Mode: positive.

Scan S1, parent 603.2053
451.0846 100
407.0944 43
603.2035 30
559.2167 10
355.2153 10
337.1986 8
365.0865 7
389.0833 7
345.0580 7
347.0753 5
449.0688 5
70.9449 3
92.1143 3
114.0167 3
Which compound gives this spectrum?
Ion C28H36NaO13+, likely [M+Na]+ of C28H36O13; structure open. Estimated probability 0.86. It comes off at 362 s.
Peak formulas, by exact mass: 337.1986 C17H30NaO5+; 345.0580 C15H14NaO8+; 347.0753 C15H16NaO8+; 407.0944 C17H20NaO10+ loss of C11H16O3; 449.0688 C18H18NaO12+ loss of C10H18O; 451.0846 C18H20NaO12+ loss of C10H16O; 559.2167 C27H36NaO11+ loss of CO2; 603.2035 precursor

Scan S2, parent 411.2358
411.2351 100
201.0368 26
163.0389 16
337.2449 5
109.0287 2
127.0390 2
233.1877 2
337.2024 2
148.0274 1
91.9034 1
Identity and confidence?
Ion formula probably C20H36NaO7+. Estimated probability 0.53. It comes off at 373 s.
Peak formulas, by exact mass: 109.0287 C6H5O2+; 127.0390 C6H7O3+; 163.0389 C9H7O3+; 201.0368 C6H10NaO6+; 233.1877 C14H26NaO+ loss of C6H10O6; 337.2024 C19H29O5+ loss of CH7NaO2; 411.2351 precursor

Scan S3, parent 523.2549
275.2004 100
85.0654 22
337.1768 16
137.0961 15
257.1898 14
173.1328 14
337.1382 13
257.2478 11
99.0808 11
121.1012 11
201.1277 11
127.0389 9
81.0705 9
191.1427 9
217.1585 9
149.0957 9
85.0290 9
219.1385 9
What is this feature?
Ion formula probably C27H39O10+. This scan alone may not settle the call. Estimated probability 0.71. It comes off at 350 s.
Peak formulas, by exact mass: 81.0705 C6H9+; 85.0290 C4H5O2+; 85.0654 C5H9O+; 99.0808 C6H11O+; 121.1012 C9H13+; 127.0389 C6H7O3+; 137.0961 C9H13O+; 149.0957 C10H13O+; 173.1328 C13H17+; 191.1427 C13H19O+; 201.1277 C14H17O+; 217.1585 C15H21O+; 219.1385 C14H19O2+; 257.1898 C18H25O+; 257.2478 C16H33O2+; 275.2004 C18H27O2+

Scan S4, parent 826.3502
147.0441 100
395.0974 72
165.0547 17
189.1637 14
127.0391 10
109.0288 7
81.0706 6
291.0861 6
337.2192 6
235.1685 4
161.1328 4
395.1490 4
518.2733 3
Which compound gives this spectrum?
Small ions: 127.0391 C6H7O3+, 109.0288 C6H5O2+, 81.0706 C6H9+. Formula: undetermined. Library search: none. It comes off at 361 s.

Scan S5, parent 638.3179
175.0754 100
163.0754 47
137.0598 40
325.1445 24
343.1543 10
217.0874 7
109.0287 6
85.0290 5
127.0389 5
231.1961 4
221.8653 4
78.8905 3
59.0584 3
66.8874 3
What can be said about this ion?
Ion formula probably C32H48NO12+. Estimated probability 0.73. It comes off at 405 s.
Peak formulas, by exact mass: 85.0290 C4H5O2+; 109.0287 C6H5O2+; 127.0389 C6H7O3+; 137.0598 C8H9O2+; 163.0754 C10H11O2+; 175.0754 C11H11O2+; 231.1961 C13H27O3+; 325.1445 C20H21O4+; 343.1543 C20H23O5+

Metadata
Organism or sample type: Pyrrosia lingua
Instrument: Orbitrap Fusion
Setting: botanical garden, adult live plants
Material: leaf
Data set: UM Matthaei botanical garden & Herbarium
